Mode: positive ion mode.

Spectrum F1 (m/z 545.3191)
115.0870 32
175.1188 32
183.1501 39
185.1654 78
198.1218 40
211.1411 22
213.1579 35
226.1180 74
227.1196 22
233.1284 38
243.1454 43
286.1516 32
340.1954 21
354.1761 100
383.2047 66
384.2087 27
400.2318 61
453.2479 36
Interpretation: Small ions: 115.0870 C5H11N2O+. No confident formula. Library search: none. Retention 3.7 min.

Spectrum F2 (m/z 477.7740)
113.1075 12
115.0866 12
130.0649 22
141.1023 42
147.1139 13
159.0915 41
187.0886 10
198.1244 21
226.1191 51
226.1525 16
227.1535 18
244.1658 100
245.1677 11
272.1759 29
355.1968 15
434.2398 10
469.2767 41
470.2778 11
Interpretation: Small ions: 159.0915 C10H11N2+, 141.1023 C7H13N2O+, 130.0649 C9H8N+, 115.0866 C5H11N2O+, 113.1075 C6H13N2+. No confident formula. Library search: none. Retention 3.3 min.

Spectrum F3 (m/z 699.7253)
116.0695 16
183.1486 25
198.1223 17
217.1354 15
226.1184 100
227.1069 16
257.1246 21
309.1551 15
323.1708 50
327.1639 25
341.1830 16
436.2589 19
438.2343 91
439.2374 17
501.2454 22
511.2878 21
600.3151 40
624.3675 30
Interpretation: No confident formula. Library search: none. Retention 3.9 min.

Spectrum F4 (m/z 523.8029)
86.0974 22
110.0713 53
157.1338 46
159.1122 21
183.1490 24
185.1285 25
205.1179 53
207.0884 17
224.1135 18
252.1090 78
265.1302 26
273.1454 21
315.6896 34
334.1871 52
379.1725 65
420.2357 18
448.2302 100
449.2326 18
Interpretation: Small ions: 157.1338 C8H17N2O+. No confident formula. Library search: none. Retention 3.3 min.

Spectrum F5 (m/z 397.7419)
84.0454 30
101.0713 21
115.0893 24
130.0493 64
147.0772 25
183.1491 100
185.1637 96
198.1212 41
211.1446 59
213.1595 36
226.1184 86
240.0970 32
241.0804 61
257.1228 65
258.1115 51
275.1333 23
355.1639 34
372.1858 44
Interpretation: Small ions: 130.0493 C5H8NO3+, 101.0713 C4H9N2O+. No confident formula. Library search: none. Retention 3.2 min.

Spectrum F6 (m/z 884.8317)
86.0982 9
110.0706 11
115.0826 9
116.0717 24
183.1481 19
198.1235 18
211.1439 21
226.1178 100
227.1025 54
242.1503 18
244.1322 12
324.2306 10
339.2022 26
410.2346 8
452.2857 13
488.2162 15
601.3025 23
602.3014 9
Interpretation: Small ions: 110.0706 C5H8N3+. No confident formula. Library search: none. Retention 4.7 min.

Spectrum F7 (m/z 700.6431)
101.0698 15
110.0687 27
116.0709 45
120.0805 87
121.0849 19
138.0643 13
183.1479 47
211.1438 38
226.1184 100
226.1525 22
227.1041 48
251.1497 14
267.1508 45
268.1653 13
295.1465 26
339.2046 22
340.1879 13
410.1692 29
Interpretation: Small ions: 120.0805 C8H10N+, 116.0709 C5H10NO2+. No confident formula. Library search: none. Retention 4.9 min.

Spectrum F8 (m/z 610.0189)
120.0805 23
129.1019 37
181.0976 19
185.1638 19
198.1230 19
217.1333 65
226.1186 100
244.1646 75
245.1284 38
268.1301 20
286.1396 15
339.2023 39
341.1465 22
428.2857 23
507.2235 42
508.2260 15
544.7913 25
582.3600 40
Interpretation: Small ions: 120.0805 C8H10N+. No confident formula. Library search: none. Retention 4.0 min.

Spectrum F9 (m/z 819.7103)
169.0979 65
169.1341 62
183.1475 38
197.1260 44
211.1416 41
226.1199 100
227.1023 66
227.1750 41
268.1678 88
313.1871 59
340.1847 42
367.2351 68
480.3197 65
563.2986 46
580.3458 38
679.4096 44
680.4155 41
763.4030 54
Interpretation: Small ions: 169.1341 C9H17N2O+. No confident formula. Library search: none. Retention 3.7 min.

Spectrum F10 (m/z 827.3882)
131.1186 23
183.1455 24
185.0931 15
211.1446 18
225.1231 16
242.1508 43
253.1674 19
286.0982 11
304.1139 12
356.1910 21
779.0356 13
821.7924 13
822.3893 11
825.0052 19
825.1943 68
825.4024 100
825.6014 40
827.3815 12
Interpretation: Small ions: 131.1186 C6H15N2O+. No confident formula. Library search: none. Retention 3.2 min.

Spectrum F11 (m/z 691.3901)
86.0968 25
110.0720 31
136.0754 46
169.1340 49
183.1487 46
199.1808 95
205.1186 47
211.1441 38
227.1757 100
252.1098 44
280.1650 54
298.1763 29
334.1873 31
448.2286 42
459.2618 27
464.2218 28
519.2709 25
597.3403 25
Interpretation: Small ions: 169.1340 C9H17N2O+, 86.0968 C5H12N+. No confident formula. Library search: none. Retention 4.0 min.

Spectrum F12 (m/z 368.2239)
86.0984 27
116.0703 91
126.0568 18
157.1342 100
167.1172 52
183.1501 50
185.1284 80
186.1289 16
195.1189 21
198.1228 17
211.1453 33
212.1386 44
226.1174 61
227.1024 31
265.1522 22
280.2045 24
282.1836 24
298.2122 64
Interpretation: Small ions: 157.1342 C8H17N2O+, 116.0703 C5H10NO2+. No confident formula. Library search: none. Retention 3.3 min.

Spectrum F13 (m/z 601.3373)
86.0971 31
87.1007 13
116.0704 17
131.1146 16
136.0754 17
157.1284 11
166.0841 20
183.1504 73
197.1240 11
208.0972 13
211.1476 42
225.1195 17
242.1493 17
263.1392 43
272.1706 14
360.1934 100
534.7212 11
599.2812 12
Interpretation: Best ion formula, uncertain: C27H49N6O7S+. (p = 0.52). Retention 3.4 min.

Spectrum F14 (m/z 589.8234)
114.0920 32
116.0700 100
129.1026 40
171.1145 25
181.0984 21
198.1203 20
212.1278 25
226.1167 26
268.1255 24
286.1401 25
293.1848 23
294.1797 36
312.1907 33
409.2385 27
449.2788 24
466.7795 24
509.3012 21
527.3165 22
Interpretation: Small ions: 129.1026 C6H13N2O+, 116.0700 C5H10NO2+, 114.0920 C6H12NO+. No confident formula. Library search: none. Retention 3.6 min.

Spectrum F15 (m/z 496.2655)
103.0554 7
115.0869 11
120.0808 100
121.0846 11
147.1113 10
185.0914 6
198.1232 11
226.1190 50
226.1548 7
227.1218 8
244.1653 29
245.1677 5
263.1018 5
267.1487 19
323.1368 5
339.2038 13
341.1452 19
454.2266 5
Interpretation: Small ions: 120.0808 C8H10N+, 115.0869 C5H11N2O+. No confident formula. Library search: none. Retention 3.4 min.

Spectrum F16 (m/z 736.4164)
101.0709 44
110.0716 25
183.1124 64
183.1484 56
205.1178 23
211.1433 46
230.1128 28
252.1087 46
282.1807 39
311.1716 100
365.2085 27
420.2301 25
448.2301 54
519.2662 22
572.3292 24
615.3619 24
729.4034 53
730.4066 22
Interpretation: Small ions: 101.0709 C4H9N2O+. No confident formula. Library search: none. Retention 3.5 min.

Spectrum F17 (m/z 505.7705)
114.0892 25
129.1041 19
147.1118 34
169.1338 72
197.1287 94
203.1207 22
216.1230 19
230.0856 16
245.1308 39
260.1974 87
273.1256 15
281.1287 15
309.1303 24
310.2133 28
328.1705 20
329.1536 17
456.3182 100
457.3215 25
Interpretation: Small ions: 169.1338 C9H17N2O+. No confident formula. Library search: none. Retention 3.6 min.

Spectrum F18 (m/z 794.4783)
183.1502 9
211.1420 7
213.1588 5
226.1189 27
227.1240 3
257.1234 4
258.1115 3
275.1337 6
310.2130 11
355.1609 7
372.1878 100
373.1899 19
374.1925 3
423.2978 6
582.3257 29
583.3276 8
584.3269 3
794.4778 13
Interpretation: [M+H]+ of C37H63N9O10; a weak lead is CCC(C)C(NC(=O)C1CCCN1C(=O)C(CC(C)C)NC(=O)C(N)C(C)C)C(=O)N1CCCC1C(=O)NC(CCC(N)=O)C(=O)NC(CCC(N)=O)C(=O)O or something close to it. Class: Polypeptides. (p = 0.51). Retention 3.2 min.
Candidates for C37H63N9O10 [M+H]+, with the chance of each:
  CCC(C)C(NC(=O)C1CCCN1C(=O)C(CC(C)C)NC(=O)C(N)C(C)C)C(=O)N1CCCC1C(=O)NC(CCC(N)=O)C(=O)NC(CCC(N)=O)C(=O)O, p=28%
  CCC(C)C(NC(=O)C(N)C(C)C)C(=O)N1CCCC1C(=O)NC(C(=O)N1CCCC1C(=O)NC(CCC(N)=O)C(=O)NC(CCC(N)=O)C(=O)O)C(C)CC (in silico), p=4%
  none of these, p=68%

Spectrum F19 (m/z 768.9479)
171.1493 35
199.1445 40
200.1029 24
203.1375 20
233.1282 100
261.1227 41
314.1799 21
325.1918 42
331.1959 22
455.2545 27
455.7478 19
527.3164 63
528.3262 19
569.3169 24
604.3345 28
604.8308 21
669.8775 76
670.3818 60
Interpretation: Small ions: 171.1493 C9H19N2O+. No confident formula. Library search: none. Retention 3.5 min.

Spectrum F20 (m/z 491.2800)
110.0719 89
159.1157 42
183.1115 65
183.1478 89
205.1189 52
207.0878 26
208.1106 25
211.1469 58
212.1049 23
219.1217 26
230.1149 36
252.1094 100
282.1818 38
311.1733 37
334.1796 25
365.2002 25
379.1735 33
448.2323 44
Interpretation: No confident formula. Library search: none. Retention 3.5 min.

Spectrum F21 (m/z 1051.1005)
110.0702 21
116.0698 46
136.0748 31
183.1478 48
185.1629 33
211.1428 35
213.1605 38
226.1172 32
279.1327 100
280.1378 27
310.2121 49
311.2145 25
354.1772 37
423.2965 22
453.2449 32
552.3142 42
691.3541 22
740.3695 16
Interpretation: Small ions: 116.0698 C5H10NO2+. No confident formula. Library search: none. Retention 4.6 min.

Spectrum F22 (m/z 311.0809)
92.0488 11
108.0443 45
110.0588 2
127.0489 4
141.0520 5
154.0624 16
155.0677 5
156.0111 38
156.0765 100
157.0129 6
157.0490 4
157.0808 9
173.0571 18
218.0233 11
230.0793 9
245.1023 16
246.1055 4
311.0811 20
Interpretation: [M+H]+ of C12H14N4O4S, probably Sulfadimethoxine, COc1cc(NS(=O)(=O)c2ccc(N)cc2)nc(OC)n1. Class: Benzene and substituted derivatives. (p = 0.79). Retention 3.9 min.
Candidates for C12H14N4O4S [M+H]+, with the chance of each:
  Sulfadimethoxine, COc1cc(NS(=O)(=O)c2ccc(N)cc2)nc(OC)n1, p=79%
  sulphamoprine, COc1cc(OC)nc(NS(=O)(=O)c2ccc(N)cc2)n1, p=9%
  Sulfadoxine, COc1ncnc(NS(=O)(=O)c2ccc(N)cc2)c1OC, p=5%
  none of these, p=7%

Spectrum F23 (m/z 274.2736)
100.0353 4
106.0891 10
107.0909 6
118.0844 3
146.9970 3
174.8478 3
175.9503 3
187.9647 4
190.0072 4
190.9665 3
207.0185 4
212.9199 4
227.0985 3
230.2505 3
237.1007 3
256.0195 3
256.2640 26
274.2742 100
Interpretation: Neutral losses: H2O to 256.2640. Best ion formula, uncertain: C16H36NO2+. Retention 5.3 min.

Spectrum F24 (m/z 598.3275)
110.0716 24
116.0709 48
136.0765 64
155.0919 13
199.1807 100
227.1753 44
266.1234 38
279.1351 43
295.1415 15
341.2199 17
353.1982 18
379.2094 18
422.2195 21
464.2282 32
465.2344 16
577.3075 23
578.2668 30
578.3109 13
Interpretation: Small ions: 155.0919 C6H11N4O+, 136.0765 C8H10NO+, 116.0709 C5H10NO2+. No confident formula. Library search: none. Retention 3.3 min.

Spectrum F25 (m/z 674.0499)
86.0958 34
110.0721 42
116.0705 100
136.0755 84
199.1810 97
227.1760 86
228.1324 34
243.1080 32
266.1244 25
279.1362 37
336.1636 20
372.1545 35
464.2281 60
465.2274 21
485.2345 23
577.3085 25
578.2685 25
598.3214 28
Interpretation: Small ions: 116.0705 C5H10NO2+, 86.0958 C5H12N+. No confident formula. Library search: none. Retention 4.2 min.

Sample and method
Organism or sample type: Homo sapiens
Instrument: maXis
Study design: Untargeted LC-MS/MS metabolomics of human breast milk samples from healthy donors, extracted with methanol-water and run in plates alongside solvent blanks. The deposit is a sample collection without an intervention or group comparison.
Material: breast milk
Extract: methanol-water (4:1)
Method: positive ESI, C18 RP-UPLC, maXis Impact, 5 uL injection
Clinical group: healthy
